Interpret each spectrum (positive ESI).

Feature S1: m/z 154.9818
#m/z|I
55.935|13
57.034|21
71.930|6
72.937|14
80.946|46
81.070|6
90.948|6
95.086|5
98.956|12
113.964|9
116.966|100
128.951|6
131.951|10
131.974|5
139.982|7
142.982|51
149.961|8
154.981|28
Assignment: Likely inorganic or metal-containing ion. Estimated probability 0.80. RT = 0.4 min

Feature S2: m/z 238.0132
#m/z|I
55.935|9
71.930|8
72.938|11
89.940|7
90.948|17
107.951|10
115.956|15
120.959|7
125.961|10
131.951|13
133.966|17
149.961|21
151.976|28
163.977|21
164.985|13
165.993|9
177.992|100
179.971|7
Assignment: Likely inorganic or metal-containing ion. Estimated probability 0.80. RT = 0.4 min

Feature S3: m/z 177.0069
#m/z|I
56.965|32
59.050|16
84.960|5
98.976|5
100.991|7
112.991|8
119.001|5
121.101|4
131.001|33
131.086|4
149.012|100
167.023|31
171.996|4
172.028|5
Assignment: Reads as calcium adduct ion (CaC4H9O5+). Estimated probability 0.97. RT = 0.5 min

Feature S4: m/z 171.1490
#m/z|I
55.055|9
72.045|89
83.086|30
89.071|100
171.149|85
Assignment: C9H19N2O+; most likely C9H18N2O as [M+H]+. No structure assigned. Estimated probability 0.90. RT = 0.5 min.
Possible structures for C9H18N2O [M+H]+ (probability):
- 3-Cyclohexyl-1,1-dimethylurea, CN(C)C(=O)NC1CCCCC1 0.28
- something else 0.72
Annotated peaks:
- 171.149 C9H19N2O+ precursor
- 89.071 C3H9N2O+ loss of C6H10
- 83.086 C6H11+ loss of C3H8N2O
- 72.045 C3H6NO+ loss of C6H13N
- 55.055 C4H7+

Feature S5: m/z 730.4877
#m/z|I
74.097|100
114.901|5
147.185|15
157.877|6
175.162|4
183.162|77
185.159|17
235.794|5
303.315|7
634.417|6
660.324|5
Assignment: Formula candidates: C42H68NO9+ (score 0.23, explains 44%). Small ions: 74.097 C4H12N+. RT = 0.6 min

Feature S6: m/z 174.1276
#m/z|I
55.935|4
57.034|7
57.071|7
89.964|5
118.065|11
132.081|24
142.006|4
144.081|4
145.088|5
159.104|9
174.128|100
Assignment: [M+H]+ of C12H15N; probably 2,2,4-Trimethyl-1,2-dihydroquinoline, CC1=CC(C)(C)Nc2ccccc21 or a near isomer. Estimated probability 0.72. RT = 0.6 min.
Possible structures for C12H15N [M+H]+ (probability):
- 2,2,4-Trimethyl-1,2-dihydroquinoline, CC1=CC(C)(C)Nc2ccccc21 0.37
- something else 0.63
Annotated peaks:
- 174.128 C12H16N+ precursor
- 159.104 C11H13N+•
- 145.088 C10H11N+•
- 144.081 C10H10N+ loss of C2H6
- 132.081 C9H10N+ loss of C3H6
- 118.065 C8H8N+ loss of C4H8
- 57.071 C4H9+

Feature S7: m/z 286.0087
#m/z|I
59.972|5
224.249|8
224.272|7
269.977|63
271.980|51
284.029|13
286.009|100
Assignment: Likely inorganic or metal-containing ion. This scan alone may not settle the call. Estimated probability 0.78. RT = 0.6 min

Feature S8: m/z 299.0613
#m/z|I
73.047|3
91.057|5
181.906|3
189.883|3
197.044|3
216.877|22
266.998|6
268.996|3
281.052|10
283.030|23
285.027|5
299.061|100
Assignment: Likely metal adduct ion. Estimated probability 0.52. RT = 0.7 min

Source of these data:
Instrument: Q Exactive HF
Run type: blank
Project: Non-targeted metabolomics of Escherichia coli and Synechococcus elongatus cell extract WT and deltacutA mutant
